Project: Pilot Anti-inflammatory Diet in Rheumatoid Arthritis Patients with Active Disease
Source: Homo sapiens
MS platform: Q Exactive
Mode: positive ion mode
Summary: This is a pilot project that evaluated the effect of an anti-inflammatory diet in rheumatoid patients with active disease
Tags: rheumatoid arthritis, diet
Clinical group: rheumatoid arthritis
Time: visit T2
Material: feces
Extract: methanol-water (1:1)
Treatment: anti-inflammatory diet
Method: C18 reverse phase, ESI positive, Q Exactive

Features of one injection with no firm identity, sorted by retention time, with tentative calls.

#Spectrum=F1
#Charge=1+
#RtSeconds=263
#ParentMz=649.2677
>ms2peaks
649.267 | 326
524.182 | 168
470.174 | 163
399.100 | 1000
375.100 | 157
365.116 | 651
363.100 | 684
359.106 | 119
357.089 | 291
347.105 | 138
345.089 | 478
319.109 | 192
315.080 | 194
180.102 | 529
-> Formula candidates: C40H38N2NaO5+ (97% of fragment height).

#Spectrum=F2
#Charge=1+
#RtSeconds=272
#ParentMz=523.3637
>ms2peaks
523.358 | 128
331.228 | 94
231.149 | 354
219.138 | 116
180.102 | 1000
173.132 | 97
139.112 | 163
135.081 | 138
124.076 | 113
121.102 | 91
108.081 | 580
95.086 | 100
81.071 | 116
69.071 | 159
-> Fragments with one fitting formula: 173.132 C13H17+, 139.112 C9H15O+, 135.081 C9H11O+, 124.076 C7H10NO+, 121.102 C9H13+, 108.081 C7H10N+, 95.086 C7H11+, 81.071 C6H9+, 69.071 C5H9+. Formula candidates: C31H47N4O3+ (93% of fragment height).

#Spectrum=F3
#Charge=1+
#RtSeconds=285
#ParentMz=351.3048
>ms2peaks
351.305 | 1000 (C26H39+ precursor)
255.209 | 93
241.196 | 82 (C18H25+)
161.133 | 74 (C12H17+)
149.132 | 99 (C11H17+)
147.117 | 72 (C11H15+)
133.101 | 72 (C10H13+)
121.102 | 71 (C9H13+)
109.102 | 100 (C8H13+)
107.086 | 89 (C8H11+)
95.086 | 122 (C7H11+)
93.070 | 67 (C7H9+)
81.070 | 104 (C6H9+)
74.061 | 106
-> Ion formula probably C26H39+.

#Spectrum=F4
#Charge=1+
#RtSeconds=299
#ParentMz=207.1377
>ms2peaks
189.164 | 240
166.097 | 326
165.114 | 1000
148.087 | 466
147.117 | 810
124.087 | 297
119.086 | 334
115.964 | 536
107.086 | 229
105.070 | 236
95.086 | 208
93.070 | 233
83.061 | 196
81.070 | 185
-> Ion formula C13H19O2+; adduct and structure open.

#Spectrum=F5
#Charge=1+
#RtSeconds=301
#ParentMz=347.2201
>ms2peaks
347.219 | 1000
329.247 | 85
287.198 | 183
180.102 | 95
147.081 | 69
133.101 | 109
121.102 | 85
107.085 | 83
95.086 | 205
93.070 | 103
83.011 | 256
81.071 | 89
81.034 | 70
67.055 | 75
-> Fragments with one fitting formula: 133.101 C10H13+, 121.102 C9H13+, 107.085 C8H11+, 95.086 C7H11+, 93.070 C7H9+, 81.071 C6H9+, 81.034 C5H5O+.

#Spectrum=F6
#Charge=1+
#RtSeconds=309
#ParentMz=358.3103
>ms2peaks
358.313 | 1000 (C24H40NO+ precursor)
341.287 | 381
341.251 | 196
323.273 | 386 (C24H35+ (loss of H2O + NH3))
177.127 | 134 (C12H17O+)
163.148 | 156 (C12H19+)
149.132 | 171 (C11H17+)
147.116 | 147 (C11H15+)
135.117 | 238 (C10H15+)
121.101 | 180 (C9H13+)
109.102 | 193 (C8H13+)
107.086 | 152 (C8H11+)
95.086 | 224 (C7H11+)
81.070 | 225 (C6H9+)
-> [M+H-H2O]+ of C24H41NO2; a weak lead is CC(CCC(N)=O)C1CCC2C3CCC4CC(O)CCC4(C)C3CCC12C or something close to it. Class: Steroids and steroid derivatives.
Chance of each structure for C24H41NO2 [M+H-H2O]+: 28% CC(CCC(N)=O)C1CCC2C3CCC4CC(O)CCC4(C)C3CCC12C | 16% CC(CCC(N)=O)C1CCC2C3C(O)CC4CCCCC4(C)C3CCC12C | 56% something else

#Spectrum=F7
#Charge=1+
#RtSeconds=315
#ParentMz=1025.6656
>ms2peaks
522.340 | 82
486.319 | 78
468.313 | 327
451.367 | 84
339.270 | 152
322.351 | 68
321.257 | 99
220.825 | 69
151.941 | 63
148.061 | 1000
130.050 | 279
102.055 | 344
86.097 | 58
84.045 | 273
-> Fragments with one fitting formula: 130.050 C5H8NO3+, 102.055 C4H8NO2+, 86.097 C5H12N+, 84.045 C4H6NO+. Often a marker: 84.045 (glutamate or glutamine fragment); isomers are possible.

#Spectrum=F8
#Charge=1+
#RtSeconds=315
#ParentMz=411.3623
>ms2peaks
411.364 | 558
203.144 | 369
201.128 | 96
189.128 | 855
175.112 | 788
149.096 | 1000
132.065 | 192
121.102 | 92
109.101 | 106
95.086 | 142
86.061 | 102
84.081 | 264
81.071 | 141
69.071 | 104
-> Fragments with one fitting formula: 149.096 C10H13O+, 132.065 C5H10NO3+, 121.102 C9H13+, 109.101 C8H13+, 95.086 C7H11+, 86.061 C4H8NO+, 84.081 C5H10N+, 81.071 C6H9+, 69.071 C5H9+. Often a marker: 84.081 (lysine or pipecolate immonium); isomers are possible.

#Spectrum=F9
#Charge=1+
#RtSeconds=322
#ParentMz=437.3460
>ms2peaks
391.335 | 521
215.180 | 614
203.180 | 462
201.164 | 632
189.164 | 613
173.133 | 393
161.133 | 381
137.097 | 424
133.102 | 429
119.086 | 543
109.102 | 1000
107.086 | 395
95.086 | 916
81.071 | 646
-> Fragments with one fitting formula: 173.133 C13H17+, 161.133 C12H17+, 137.097 C9H13O+, 133.102 C10H13+, 119.086 C9H11+, 109.102 C8H13+, 107.086 C8H11+, 95.086 C7H11+, 81.071 C6H9+. Formula candidates: C23H49O7+ (86% of fragment height).

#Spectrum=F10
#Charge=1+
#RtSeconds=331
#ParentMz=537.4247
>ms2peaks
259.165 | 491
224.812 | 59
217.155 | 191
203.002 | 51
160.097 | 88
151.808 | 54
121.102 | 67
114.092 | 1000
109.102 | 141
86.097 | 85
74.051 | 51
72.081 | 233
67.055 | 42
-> Fragments with one fitting formula: 160.097 C7H14NO3+, 121.102 C9H13+, 114.092 C6H12NO+, 109.102 C8H13+, 86.097 C5H12N+, 72.081 C4H10N+. Formula candidates: C31H57N2O5+ (81% of fragment height).

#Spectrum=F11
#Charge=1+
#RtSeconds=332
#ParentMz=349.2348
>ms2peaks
349.235 | 1000 (C19H34NaO4+ precursor)
313.217 | 35
289.213 | 165
179.143 | 22 (C12H19O+)
173.133 | 24 (C13H17+)
138.937 | 21
124.897 | 22
121.101 | 25 (C9H13+)
109.101 | 43 (C8H13+)
95.086 | 51 (C7H11+)
93.071 | 25 (C7H9+)
83.011 | 421 (C2H4NaO2+)
81.070 | 48 (C6H9+)
67.055 | 28 (C5H7+)
-> Ion formula probably C19H34NaO4+.

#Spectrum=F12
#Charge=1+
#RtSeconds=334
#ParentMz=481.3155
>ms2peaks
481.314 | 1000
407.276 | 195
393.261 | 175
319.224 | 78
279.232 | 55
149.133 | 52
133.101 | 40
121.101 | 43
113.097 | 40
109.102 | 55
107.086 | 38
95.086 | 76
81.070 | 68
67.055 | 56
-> Fragments with one fitting formula: 149.133 C11H17+, 133.101 C10H13+, 121.101 C9H13+, 113.097 C7H13O+, 109.102 C8H13+, 107.086 C8H11+, 95.086 C7H11+, 81.070 C6H9+, 67.055 C5H7+.

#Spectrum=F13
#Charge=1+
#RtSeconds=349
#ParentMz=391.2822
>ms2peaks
391.282 | 1000 (C22H40NaO4+ precursor)
373.274 | 63
355.263 | 34
331.261 | 34 (C20H36NaO2+ (loss of C2H4O2))
331.225 | 55 (C19H32NaO3+ (loss of C3H8O))
149.023 | 326
135.117 | 42 (C10H15+)
121.101 | 37 (C9H13+)
109.101 | 43 (C8H13+)
95.086 | 53 (C7H11+)
81.070 | 53 (C6H9+)
71.086 | 56 (C5H11+)
67.055 | 43 (C5H7+)
57.071 | 65 (C4H9+)
-> Ion formula probably C22H40NaO4+.

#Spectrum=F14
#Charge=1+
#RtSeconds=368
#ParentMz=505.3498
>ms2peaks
505.350 | 1000 (C28H50NaO6+ precursor)
419.484 | 34
398.075 | 36
283.188 | 152 (C14H28NaO4+)
281.173 | 773 (C14H26NaO4+)
273.954 | 46
253.141 | 152 (C12H22NaO4+)
247.168 | 59 (C14H24NaO2+)
-> Ion C28H50NaO6+, likely [M+Na]+ of C28H50O6; structure open.

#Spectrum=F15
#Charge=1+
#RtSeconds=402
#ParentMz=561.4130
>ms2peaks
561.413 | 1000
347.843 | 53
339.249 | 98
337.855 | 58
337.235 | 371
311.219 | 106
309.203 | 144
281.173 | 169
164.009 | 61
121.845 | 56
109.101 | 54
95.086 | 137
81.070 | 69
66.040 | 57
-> Fragments with one fitting formula: 109.101 C8H13+, 95.086 C7H11+, 81.070 C6H9+.

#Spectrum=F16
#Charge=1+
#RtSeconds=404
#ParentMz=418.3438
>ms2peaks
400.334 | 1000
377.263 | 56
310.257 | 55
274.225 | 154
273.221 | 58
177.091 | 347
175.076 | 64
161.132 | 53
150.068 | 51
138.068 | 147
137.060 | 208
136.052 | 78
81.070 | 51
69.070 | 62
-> Neutral losses: H2O to 400.334. Fragments with one fitting formula: 81.070 C6H9+, 69.070 C5H9+. Formula candidates: C25H44N3O2+ (64% of fragment height); C23H49NO3P+ (64% of fragment height).

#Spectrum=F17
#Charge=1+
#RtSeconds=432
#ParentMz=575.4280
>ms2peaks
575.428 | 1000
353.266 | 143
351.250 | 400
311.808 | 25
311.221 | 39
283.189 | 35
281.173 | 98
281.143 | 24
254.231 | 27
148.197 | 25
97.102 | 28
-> Formula candidates: C33H60NaO6+ (68% of fragment height).

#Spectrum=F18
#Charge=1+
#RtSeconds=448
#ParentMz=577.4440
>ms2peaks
577.443 | 658 (C33H62NaO6+ precursor)
353.266 | 1000 (C19H38NaO4+)
325.235 | 76 (C17H34NaO4+)
311.220 | 62 (C16H32NaO4+)
283.188 | 395 (C14H28NaO4+)
-> Ion C33H62NaO6+, likely [M+Na]+ of C33H62O6; structure open.

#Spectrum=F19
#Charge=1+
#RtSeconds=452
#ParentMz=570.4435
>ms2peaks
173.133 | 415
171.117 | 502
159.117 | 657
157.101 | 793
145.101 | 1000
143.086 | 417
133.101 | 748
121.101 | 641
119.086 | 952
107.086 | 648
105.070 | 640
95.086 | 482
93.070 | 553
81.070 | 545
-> Fragments with one fitting formula: 173.133 C13H17+, 171.117 C13H15+, 159.117 C12H15+, 157.101 C12H13+, 145.101 C11H13+, 143.086 C11H11+, 133.101 C10H13+, 121.101 C9H13+, 119.086 C9H11+, 107.086 C8H11+, 105.070 C8H9+, 95.086 C7H11+, 93.070 C7H9+, 81.070 C6H9+. Formula candidates: C36H61NO2P+ (100% of fragment height).

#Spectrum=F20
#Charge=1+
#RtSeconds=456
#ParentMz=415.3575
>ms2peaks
365.276 | 46
205.123 | 142 (C13H17O2+)
191.107 | 200 (C12H15O2+)
184.003 | 48
177.091 | 319 (C11H13O2+)
165.830 | 54
151.076 | 1000 (C9H11O2+)
123.989 | 42
123.081 | 61 (C8H11O+)
101.124 | 43
95.086 | 47 (C7H11+)
84.112 | 46
71.086 | 54 (C5H11+)
62.983 | 92
-> Ion formula probably C28H47O2+.
Chance of each structure for C28H46O2 [M+H]+: 28% CC(C)=CCCC(C)CCCC(C)CCCC1(C)CCc2cc(O)c(C)c(C)c2O1 | 13% CC(C)=CCCC(C)CCCC(C)CCCC1(C)CCc2c(C)c(O)cc(C)c2O1 | 59% something else

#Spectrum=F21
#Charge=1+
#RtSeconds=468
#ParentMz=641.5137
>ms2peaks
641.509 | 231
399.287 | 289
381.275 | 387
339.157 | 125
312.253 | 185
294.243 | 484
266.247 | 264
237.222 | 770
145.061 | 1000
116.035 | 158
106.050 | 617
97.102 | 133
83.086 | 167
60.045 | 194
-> Fragments with one fitting formula: 145.061 C5H9N2O3+, 116.035 C4H6NO3+, 106.050 C3H8NO3+, 97.102 C7H13+, 83.086 C6H11+.

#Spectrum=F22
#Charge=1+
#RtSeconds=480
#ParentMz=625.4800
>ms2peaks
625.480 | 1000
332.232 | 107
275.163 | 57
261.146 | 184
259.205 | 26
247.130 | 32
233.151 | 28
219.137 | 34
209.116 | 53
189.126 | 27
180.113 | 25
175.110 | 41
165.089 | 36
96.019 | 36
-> Fragments with one fitting formula: 96.019 C3H2N3O+.

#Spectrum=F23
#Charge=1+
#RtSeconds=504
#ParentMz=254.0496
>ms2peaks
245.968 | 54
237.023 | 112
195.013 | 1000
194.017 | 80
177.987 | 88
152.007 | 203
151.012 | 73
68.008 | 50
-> Neutral losses: NH3 to 237.023.
